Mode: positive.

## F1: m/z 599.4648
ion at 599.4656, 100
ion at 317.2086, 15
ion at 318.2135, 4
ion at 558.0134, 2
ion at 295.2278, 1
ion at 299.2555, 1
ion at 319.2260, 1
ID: Tentative composition C36H64NaO5+. Observed at 10.9 min.
Annotated peaks: 317.2086 C18H30NaO3+ | 319.2260 C20H31O3+ | 599.4656 precursor

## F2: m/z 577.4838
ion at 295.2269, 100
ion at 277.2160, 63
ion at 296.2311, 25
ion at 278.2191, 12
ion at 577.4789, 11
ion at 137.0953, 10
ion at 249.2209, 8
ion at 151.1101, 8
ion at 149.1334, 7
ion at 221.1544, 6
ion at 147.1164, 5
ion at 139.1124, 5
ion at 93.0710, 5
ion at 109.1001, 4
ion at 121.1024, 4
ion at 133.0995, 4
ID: Tentative composition C36H65O5+. This scan alone may not settle the call. Observed at 10.9 min.
Annotated peaks: 137.0953 C9H13O+ | 139.1124 C9H15O+ | 147.1164 C11H15+ | 221.1544 C14H21O2+ | 249.2209 C17H29O+ | 277.2160 C18H29O2+ | 295.2269 C18H31O3+ | 577.4789 precursor

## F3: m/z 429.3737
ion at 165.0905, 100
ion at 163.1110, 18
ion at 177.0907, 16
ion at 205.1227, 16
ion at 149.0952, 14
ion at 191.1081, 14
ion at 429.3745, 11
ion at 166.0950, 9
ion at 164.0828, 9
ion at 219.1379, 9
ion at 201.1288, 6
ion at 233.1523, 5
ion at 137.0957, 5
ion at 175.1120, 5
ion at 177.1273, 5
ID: C29H49O2+; most likely C29H48O2 as [M+H]+. No structure assigned. Class: Prenol lipids. Observed at 13.2 min.
Ranked candidates for C29H48O2 [M+H]+: C=C(C)CCCC(C)CCCC(C)CCCC1(C)CCc2c(C)c(O)c(C)c(C)c2O1 (0.30) | C=C(C)C(CCC(C)CCCC(C)C)CCC1(C)CCc2c(C)c(O)c(C)c(C)c2O1 (0.03) | something else (0.67)
Annotated peaks: 137.0957 C9H13O+ | 149.0952 C10H13O+ | 163.1110 C11H15O+ | 165.0905 C10H13O2+ | 175.1120 C12H15O+ | 177.0907 C11H13O2+ | 177.1273 C12H17O+ | 205.1227 C13H17O2+ | 219.1379 C14H19O2+ | 429.3745 precursor

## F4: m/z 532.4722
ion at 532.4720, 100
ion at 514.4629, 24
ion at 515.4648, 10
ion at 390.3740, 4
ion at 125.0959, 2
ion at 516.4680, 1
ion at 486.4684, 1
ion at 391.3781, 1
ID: Tentative composition C34H62NO3+. Observed at 11.9 min.
Annotated peaks: 125.0959 C8H13O+ | 390.3740 C26H48NO+ (C8H14O2 lost) | 486.4684 C33H60NO+ (CH2O2 lost) | 514.4629 C34H60NO2+ (H2O lost) | 532.4720 precursor

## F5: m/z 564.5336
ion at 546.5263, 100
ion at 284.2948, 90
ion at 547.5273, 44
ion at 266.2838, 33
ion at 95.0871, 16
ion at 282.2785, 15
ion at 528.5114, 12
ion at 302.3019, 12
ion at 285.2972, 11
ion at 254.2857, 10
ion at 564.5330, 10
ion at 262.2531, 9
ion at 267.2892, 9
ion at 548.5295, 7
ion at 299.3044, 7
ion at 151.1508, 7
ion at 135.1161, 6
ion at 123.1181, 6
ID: Composition C36H70NO3+; not identified further. Observed at 11.2 min.

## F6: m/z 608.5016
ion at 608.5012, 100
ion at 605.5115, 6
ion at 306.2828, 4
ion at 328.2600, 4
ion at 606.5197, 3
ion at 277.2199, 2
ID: Composition C38H67NNaO3+; not identified further. This ion alone may not settle the call. Observed at 11.4 min.

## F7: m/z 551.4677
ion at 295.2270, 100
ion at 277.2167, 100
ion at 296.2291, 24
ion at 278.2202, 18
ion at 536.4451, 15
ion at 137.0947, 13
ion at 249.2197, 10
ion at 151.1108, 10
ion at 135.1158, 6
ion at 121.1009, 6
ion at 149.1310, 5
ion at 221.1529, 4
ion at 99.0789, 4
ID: Tentative composition C34H63O5+. Observed at 10.9 min.
Annotated peaks: 121.1009 C9H13+ | 135.1158 C10H15+ | 151.1108 C10H15O+ | 221.1529 C14H21O2+ | 277.2167 C18H29O2+ | 295.2270 C18H31O3+ | 536.4451 C33H60O5+•

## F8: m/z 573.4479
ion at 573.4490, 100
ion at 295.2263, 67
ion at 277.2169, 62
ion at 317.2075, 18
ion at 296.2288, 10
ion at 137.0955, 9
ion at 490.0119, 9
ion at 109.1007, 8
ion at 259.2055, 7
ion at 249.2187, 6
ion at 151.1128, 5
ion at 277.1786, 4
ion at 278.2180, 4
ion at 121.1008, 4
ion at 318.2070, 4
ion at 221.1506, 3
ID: Tentative composition C34H62NaO5+. This scan alone may not settle the call. Observed at 10.9 min.
Annotated peaks: 109.1007 C8H13+ | 121.1008 C9H13+ | 137.0955 C9H13O+ | 221.1506 C12H22NaO2+ | 249.2187 C15H30NaO+ | 259.2055 C18H27O+ | 277.2169 C18H29O2+ | 295.2263 C18H31O3+ | 317.2075 C18H30NaO3+ | 573.4490 precursor

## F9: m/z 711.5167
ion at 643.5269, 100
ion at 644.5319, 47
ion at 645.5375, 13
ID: Tentative composition C42H72NaO7+. This ion alone may not settle the call. Observed at 12.6 min.

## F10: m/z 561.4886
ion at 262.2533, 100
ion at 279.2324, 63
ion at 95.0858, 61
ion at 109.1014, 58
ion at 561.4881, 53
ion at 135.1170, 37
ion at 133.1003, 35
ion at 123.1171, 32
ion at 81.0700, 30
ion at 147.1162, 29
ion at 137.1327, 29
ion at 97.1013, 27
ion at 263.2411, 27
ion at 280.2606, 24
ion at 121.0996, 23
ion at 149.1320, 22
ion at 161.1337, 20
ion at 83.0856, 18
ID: Tentative composition C36H65O4+. Observed at 10.6 min.
Annotated peaks: 81.0700 C6H9+ | 83.0856 C6H11+ | 95.0858 C7H11+ | 97.1013 C7H13+ | 109.1014 C8H13+ | 123.1171 C9H15+ | 133.1003 C10H13+ | 135.1170 C10H15+ | 137.1327 C10H17+ | 147.1162 C11H15+ | 149.1320 C11H17+ | 279.2324 C18H31O2+ | 561.4881 precursor

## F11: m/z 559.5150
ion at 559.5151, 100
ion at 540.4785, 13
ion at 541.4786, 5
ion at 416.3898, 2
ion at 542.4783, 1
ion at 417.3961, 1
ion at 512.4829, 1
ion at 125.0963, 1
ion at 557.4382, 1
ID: Composition C34H68N2NaO2+; not identified further. This ion alone may not settle the call. Observed at 11.9 min.

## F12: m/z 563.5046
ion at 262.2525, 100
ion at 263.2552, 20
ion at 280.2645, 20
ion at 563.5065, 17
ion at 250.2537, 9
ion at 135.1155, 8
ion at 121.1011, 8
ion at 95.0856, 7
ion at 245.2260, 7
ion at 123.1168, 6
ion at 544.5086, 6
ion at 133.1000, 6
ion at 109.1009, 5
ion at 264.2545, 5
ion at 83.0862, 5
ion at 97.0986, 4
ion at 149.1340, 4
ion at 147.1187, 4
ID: Tentative composition C36H67O4+. This ion alone may not settle the call. Some main peaks are unassigned, so the spectrum may be mixed. Observed at 11.0 min.

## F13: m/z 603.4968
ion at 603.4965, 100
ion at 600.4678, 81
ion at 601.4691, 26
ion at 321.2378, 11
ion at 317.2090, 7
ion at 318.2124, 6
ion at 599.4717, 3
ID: Tentative composition C36H68NaO5+. This scan alone may not settle the call. Observed at 10.9 min.

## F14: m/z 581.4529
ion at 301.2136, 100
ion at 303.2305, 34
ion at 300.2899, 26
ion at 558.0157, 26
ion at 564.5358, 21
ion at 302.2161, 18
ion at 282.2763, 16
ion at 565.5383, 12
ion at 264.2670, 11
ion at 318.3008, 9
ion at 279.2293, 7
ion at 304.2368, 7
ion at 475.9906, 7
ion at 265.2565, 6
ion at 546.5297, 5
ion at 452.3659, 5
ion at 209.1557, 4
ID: Tentative composition C36H62NaO4+. This ion alone may not settle the call. Observed at 11.0 min.

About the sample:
Source given for the study: food metagenome
Acquired on: maXis
Run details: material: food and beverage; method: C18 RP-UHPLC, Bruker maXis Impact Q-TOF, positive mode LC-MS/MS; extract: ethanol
Dataset: Global Foodomics dataset 3500
